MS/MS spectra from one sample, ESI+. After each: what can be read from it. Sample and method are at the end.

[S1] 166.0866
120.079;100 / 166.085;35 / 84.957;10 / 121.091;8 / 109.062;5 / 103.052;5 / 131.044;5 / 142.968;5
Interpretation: Best ion formula, uncertain: C9H12NO2+. This scan alone may not settle the call. Retention time: 0.6 min.

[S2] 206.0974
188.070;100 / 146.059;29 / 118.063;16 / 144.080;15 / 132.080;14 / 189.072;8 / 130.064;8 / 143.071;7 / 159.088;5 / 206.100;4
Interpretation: Best ion formula, uncertain: C15H12N+. Possibly formed in the source. Some main peaks are unassigned, so the spectrum may be mixed. Retention time: 1.4 min.

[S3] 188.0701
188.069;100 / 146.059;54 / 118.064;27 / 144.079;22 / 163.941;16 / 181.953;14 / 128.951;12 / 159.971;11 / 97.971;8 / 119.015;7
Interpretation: The ion is C11H10NO2+. Retention time: 1.5 min.

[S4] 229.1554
116.070;100 (C5H10NO2+) / 229.155;57 (C11H21N2O3+ precursor) / 86.096;51 (C5H12N+) / 181.955;23 / 204.965;16 / 199.076;9 / 146.960;9 / 149.094;8 / 99.054;8 (C4H7N2O+) / 169.152;8
Interpretation: Best ion formula, uncertain: C11H21N2O3+. Likely class: Carboxylic acids and derivatives. Retention time: 1.7 min.
Chance of each structure for C11H20N2O3 [M+H]+: H-Ile-Pro-OH, CCC(C)C(N)C(=O)N1CCCC1C(=O)O, p=17%; Leucylproline, CC(C)CC(N)C(=O)N1CCCC1C(=O)O, p=10%; none of these, p=73%

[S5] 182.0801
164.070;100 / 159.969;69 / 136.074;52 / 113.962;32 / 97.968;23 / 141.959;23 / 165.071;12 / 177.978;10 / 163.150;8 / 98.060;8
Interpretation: The ion is C9H12NO3+. This scan alone may not settle the call. Retention time: 1.9 min.

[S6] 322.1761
182.081;100 (C9H12NO3+) / 164.070;45 (C9H10NO2+) / 183.085;13 / 124.073;9 / 136.076;9 (C8H10NO+) / 165.073;7
Interpretation: Best ion formula, uncertain: C16H24N3O4+. Retention time: 1.9 min.

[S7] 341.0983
341.097;100 (C15H13N6O4+ precursor) / 313.103;60 (C14H13N6O3+) / 176.056;51 (C7H6N5O+) / 295.096;31 / 120.044;19 (C7H6NO+) / 277.145;9 / 314.113;9 / 339.163;9 / 182.077;8 / 166.074;7
Interpretation: Likely formula C15H12N6O4 ([M+H]+, ion C15H13N6O4+). Retention time: 2.2 min.
Chance of each structure for C15H12N6O4 [M+H]+: Nc1nc2ncc(CN(C=O)c3ccc(C(=O)O)cc3)nc2c(=O)[nH]1, p=38%; Nc1nc2ncc(CNc3ccc(C(=O)C(=O)O)cc3)nc2c(=O)[nH]1, p=14%; none of these, p=48%

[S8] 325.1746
325.175;100 (C16H25N2O5+ precursor) / 207.112;42 (C11H15N2O2+) / 189.100;11 / 225.120;10 / 323.057;4 / 245.050;4 / 249.063;4 / 166.082;3 / 85.082;3 / 305.104;3
Interpretation: Likely formula C16H24N2O5 ([M+H]+, ion C16H25N2O5+). This scan alone may not settle the call. Retention time: 2.2 min.

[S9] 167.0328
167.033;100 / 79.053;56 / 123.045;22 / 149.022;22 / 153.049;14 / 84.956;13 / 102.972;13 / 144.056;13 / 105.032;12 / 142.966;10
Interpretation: Best ion formula, uncertain: C8H7O4+. This scan alone may not settle the call. Retention time: 2.2 min.

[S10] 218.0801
218.081;100 (C12H12NO3+ precursor) / 200.071;61 (C12H10NO2+) / 172.074;38 (C11H10NO+) / 173.082;14 / 86.096;13 / 153.092;12 / 201.070;11 / 109.065;11 (C7H9O+) / 123.078;8 / 148.967;7
Interpretation: Best ion formula, uncertain: C12H12NO3+. This scan alone may not settle the call. Retention time: 2.2 min.

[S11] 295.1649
295.165;100 (C15H23N2O4+ precursor) / 195.112;18 (C10H15N2O2+) / 136.075;11 (C8H10NO+) / 101.059;3 (C5H9O2+) / 162.092;3 (C10H12NO+) / 132.068;3 (C8H8N2+•) / 234.063;2 / 130.096;2 / 136.043;2 / 293.154;2
Interpretation: Likely formula C15H22N2O4 ([M+H]+, ion C15H23N2O4+). Retention time: 2.3 min.

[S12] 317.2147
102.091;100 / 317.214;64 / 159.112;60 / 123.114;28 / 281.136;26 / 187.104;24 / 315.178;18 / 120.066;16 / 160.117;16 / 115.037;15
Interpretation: The ion at 159.112 would be the monomer if this is a proton-bound dimer. Retention time: 2.3 min.

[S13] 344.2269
327.201;100 (C14H31O8+) / 133.085;32 (C6H13O3+ (piece *CCOCCOCCO)) / 328.202;27 / 89.060;23 (C4H9O2+ (piece *CCOCCO)) / 177.110;19 / 283.175;9 (C12H27O7+ (piece *OCCOCCOCCOCCOCCOCCO)) / 333.027;6 / 142.082;5 / 329.208;5 / 239.145;5
Interpretation: [M+NH4]+ of C14H30O8, probably heptaethylene glycol, OCCOCCOCCOCCOCCOCCOCCO. Likely class: Organooxygen compounds. This scan alone may not settle the call. Retention time: 2.3 min.
Chance of each structure for C14H30O8 [M+NH4]+: heptaethylene glycol, OCCOCCOCCOCCOCCOCCOCCO, p=89%; none of these, p=11%

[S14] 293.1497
275.138;100 (C15H19N2O3+) / 293.151;53 (C15H21N2O4+ precursor) / 229.134;28 (C14H17N2O+) / 201.141;18 / 216.131;11 / 247.116;10 / 242.060;8 / 173.078;8 / 216.097;8 / 95.015;8
Interpretation: Best ion formula, uncertain: C15H21N2O4+. Retention time: 2.3 min.

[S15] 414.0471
198.992;100 (C6H9Cl2O3+) / 200.991;33 / 180.978;24 / 163.017;23 / 234.032;19 / 217.112;15 / 216.018;14 (C6H12Cl2NO3+) / 236.986;13 (C9H10Cl3N+•) / 219.020;12 (C12H8ClO2+) / 389.052;12
Interpretation: Best ion formula, uncertain: C12H23Cl3NO8+. Likely class: Organooxygen compounds. Retention time: 2.4 min.

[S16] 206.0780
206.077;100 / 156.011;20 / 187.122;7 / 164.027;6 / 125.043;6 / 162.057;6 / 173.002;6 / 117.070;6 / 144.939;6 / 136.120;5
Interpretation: The ion is C9H13NNaO3+. This ion alone may not settle the call. Retention time: 2.5 min.

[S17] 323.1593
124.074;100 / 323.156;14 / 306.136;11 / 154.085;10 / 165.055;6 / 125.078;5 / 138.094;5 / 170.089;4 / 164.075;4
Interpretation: Best ion formula, uncertain: C16H23N2O5+. This scan alone may not settle the call. Retention time: 2.6 min.

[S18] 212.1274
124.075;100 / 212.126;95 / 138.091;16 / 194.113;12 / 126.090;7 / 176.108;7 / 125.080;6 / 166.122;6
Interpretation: Tentative formulas, best first: C11H18NO3+ (score 0.93, explains 50%). The first would be C11H17NO3 as [M+H]+. If C11H18NO3+: fragments: 166.122 C10H16NO+, 138.091 C8H12NO+, 126.090 C7H12NO+, 124.075 C7H10NO+. Retention time: 2.6 min.

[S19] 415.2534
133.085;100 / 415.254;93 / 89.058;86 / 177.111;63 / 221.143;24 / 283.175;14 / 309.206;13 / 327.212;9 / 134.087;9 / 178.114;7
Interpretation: The ion is C18H39O10+. This scan alone may not settle the call. Retention time: 2.6 min.

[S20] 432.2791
415.252;100 (C18H39O10+) / 133.084;27 / 432.282;24 (C18H42NO10+ precursor) / 89.059;24 (C4H9O2+) / 103.038;19 / 430.242;11 / 416.263;8 / 283.173;7 / 90.061;7 / 131.063;6
Interpretation: Best ion formula, uncertain: C18H42NO10+. This ion alone may not settle the call. Retention time: 2.6 min.

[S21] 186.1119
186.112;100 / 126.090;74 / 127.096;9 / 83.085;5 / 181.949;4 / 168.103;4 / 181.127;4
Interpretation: The ion is C9H16NO3+. This scan alone may not settle the call. Retention time: 2.6 min.

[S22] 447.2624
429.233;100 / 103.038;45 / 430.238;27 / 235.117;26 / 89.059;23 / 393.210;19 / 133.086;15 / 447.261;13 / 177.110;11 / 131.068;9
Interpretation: Low-mass fragments fit 133.086 C6H13O3+, 103.038 C4H7O3+, 89.059 C4H9O2+. Often a marker: 89.059 (polyethylene glycol unit); isomers are possible. Retention time: 2.6 min.

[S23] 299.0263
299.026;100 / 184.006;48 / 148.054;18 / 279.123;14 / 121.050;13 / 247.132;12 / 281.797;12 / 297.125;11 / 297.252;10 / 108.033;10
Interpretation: Best ion formula, uncertain: C10H11N4O3S2+. This scan alone may not settle the call. Retention time: 2.7 min.

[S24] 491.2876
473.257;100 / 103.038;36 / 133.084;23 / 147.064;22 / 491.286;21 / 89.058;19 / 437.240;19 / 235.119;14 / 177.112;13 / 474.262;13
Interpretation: Tentative formulas, best first: C22H43N4O6S+ (score 0.19, explains 87%). Low-mass fragments fit 103.038 C4H7O3+. Retention time: 2.7 min.

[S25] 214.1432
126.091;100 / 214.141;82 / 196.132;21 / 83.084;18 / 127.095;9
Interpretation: Tentative formulas, best first: C11H20NO3+ (score 0.94, explains 49%). The first would be C11H19NO3 as [M+H]+. If C11H20NO3+: fragments: 196.132 C11H18NO2+, 126.091 C7H12NO+, 83.084 C6H11+. Neutral losses: H2O to 196.132. Retention time: 2.7 min.

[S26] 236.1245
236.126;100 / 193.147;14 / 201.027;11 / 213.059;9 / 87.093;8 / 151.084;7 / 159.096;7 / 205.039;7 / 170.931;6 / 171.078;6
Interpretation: Best ion formula, uncertain: C11H19NNaO3+. This ion alone may not settle the call. Retention time: 2.7 min.

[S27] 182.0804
164.069;100 (C9H10NO2+) / 136.076;83 (C8H10NO+) / 182.078;22 / 159.967;12 / 137.077;10 / 141.959;9 / 125.961;9 / 161.039;8 / 77.038;5 (C6H5+) / 165.092;4
Interpretation: Likely formula C9H11NO3 ([M+H]+, ion C9H12NO3+). This scan alone may not settle the call. Retention time: 2.8 min.

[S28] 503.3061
89.059;100 (C4H9O2+ (piece *CCOCCO)) / 133.085;90 (C6H13O3+ (piece *CCOCCOCCO)) / 503.306;80 (C22H47O12+ precursor) / 177.112;62 (C8H17O4+ (piece *CCOCCOCCOCCO)) / 103.039;36 (C4H7O3+) / 441.237;26 / 221.135;23 / 487.253;21 / 191.091;21 (C8H15O5+) / 265.164;14 (C12H25O6+ (piece *CCOCCOCCOCCOCCOCCO))
Interpretation: [M+H]+ of C22H46O12, probably undecaethylene glycol, OCCOCCOCCOCCOCCOCCOCCOCCOCCOCCOCCO. Likely class: Organooxygen compounds. Retention time: 2.8 min.
Chance of each structure for C22H46O12 [M+H]+: undecaethylene glycol, OCCOCCOCCOCCOCCOCCOCCOCCOCCOCCOCCO, p=85%; none of these, p=15%

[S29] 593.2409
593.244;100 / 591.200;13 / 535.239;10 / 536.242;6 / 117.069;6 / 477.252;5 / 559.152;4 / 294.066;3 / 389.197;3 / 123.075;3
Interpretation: Low-mass fragments fit 117.069 C9H9+. Retention time: 2.8 min.

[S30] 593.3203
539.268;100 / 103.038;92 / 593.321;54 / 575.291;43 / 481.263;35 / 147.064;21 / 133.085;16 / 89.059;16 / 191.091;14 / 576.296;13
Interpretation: Low-mass fragments fit 103.038 C4H7O3+, 89.059 C4H9O2+. Often a marker: 89.059 (polyethylene glycol unit); isomers are possible. Retention time: 2.9 min.

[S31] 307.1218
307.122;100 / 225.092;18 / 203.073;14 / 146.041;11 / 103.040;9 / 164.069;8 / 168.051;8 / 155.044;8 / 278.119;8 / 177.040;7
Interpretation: Unknown. Retention time: 2.9 min.

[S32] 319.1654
319.165;100 (C17H23N2O4+ precursor) / 150.090;63 (C9H12NO+) / 195.087;58 / 124.076;21 (C7H10NO+) / 301.153;20 (C17H21N2O3+) / 302.165;17 / 213.064;13 / 201.113;12 (C10H17O4+) / 178.086;10 (C10H12NO2+) / 196.094;10
Interpretation: Likely formula C17H22N2O4 ([M+H]+, ion C17H23N2O4+). Retention time: 3.0 min.

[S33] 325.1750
182.080;100 (C9H12NO3+) / 164.069;72 (C9H10NO2+) / 136.075;29 (C8H10NO+) / 183.086;13 / 165.073;9 / 137.078;5 / 126.094;5
Interpretation: Best ion formula, uncertain: C16H25N2O5+. This ion alone may not settle the call. Retention time: 3.0 min.

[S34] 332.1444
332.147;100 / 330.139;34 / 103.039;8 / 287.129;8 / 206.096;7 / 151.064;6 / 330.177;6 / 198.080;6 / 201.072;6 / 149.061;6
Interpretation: Low-mass fragments fit 103.039 C4H7O3+. Retention time: 3.0 min.

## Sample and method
Organism or sample type: Homo sapiens
Mass spectrometer: maXis impact HD
Run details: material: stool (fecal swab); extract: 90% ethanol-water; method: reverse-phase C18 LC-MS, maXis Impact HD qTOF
Dataset: American Gut Phase 1 - Metabolomics
